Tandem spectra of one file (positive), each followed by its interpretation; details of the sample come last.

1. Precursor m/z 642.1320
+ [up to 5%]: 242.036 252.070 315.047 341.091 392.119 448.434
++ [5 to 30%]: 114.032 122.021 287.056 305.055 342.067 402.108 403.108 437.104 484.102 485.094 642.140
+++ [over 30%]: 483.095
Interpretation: Tentative formulas, best first: C26H28NO18+ 0.13. Eluted at 396 s.

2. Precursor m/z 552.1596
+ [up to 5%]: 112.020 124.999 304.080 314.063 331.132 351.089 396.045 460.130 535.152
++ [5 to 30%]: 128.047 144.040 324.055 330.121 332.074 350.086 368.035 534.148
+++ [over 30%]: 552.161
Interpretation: Precursor loses H2O to 534.148. Tentative formulas, best first: C27H26N3O10+ 0.24. Eluted at 423 s.

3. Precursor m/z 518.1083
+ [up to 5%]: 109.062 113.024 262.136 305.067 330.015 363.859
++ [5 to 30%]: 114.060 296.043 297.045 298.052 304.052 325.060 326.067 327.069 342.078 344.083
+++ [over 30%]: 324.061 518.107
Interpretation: Best ion formula, uncertain: C24H22ClFN3O7+. A better scan would help confirm this. Confidence 0.73. Eluted at 414 s.
Ranked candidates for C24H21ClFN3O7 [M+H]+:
  1-hydroxymidazolam beta-glucuronide, O=C(O)C1OC(OCc2ncc3n2-c2ccc(Cl)cc2C(c2ccccc2F)=NC3)C(O)C(O)C1O (24%)
  4-hydroxymidazolam beta-glucuronide, Cc1ncc2n1-c1ccc(Cl)cc1C(c1ccccc1F)=NC2OC1OC(C(=O)O)C(O)C(O)C1O (9%)
  O=C(O)C1OC(OCc2cnc3n2-c2ccc(Cl)cc2C(c2ccccc2F)=NC3)C(O)C(O)C1O (7%)
  none of these (60%)

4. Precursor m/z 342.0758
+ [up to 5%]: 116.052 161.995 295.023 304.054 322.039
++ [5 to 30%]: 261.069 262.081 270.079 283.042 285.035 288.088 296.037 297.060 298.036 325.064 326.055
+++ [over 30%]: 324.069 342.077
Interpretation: Likely alpha-Hydroxymidazolam, OCc1ncc2n1-c1ccc(Cl)cc1C(c1ccccc1F)=NC2 (C18H13ClFN3O, [M+H]+). A better scan would help confirm this. Confidence 0.73. Eluted at 425 s.
Ranked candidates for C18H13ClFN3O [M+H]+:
  alpha-Hydroxymidazolam, OCc1ncc2n1-c1ccc(Cl)cc1C(c1ccccc1F)=NC2 (73%)
  none of these (27%)
Assigned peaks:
  342.077 precursor
  324.069 C18H12ClFN3+ loss of H2O
  297.060 C17H11ClFN2+ loss of CH3NO
  296.037 C16H8ClFN3+ loss of C2H6O
  283.042 C16H9ClFN2+ loss of C2H5NO

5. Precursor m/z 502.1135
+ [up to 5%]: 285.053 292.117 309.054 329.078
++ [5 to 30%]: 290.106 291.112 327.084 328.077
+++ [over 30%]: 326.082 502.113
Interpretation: [M+H]+ of C24H21ClFN3O6; best candidate, uncertain: Cc1n2c(c[n+]1C1OC(C(=O)[O-])C(O)C(O)C1O)CN=C(c1ccccc1F)c1cc(Cl)ccc1-2. Likely class: Benzodiazepines. Confidence 0.68. Eluted at 390 s.
Ranked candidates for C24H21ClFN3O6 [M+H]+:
  Cc1n2c(c[n+]1C1OC(C(=O)[O-])C(O)C(O)C1O)CN=C(c1ccccc1F)c1cc(Cl)ccc1-2 (68%)
  none of these (32%)

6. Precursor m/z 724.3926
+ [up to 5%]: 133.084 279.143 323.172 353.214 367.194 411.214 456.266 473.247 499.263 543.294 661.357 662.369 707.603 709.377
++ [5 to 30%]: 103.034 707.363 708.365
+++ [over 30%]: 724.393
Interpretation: Precursor loses NH3 to 707.363. Tentative formulas, best first: C46H53F3NO3+ 0.32; C44H52F2N3O4+ 0.12; C41H53F3N3O5+ 0.09. Eluted at 384 s.

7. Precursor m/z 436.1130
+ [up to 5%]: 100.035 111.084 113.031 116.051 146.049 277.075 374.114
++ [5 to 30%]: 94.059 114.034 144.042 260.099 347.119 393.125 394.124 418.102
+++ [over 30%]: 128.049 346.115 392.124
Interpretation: Precursor loses CO2 to 392.124. By mass alone: 128.049 C9H6N+. Tentative formulas, best first: C17H23N3NaO7S+ 0.11. Eluted at 405 s.

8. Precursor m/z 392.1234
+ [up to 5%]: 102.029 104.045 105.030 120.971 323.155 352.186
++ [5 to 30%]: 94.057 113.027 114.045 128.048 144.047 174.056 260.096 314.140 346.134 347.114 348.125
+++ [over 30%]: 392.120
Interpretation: Unassigned. Eluted at 408 s.

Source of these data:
Organism: Homo sapiens
Instrument: micrOTOF-Q II
Method: reverse phase C18, ESI positive, micrOTOF-Q II
Material: blood
Clinical group: COVID-19 (SARS-CoV-2), hospitalized
Extract: acetonitrile-methanol (1:1)
Project: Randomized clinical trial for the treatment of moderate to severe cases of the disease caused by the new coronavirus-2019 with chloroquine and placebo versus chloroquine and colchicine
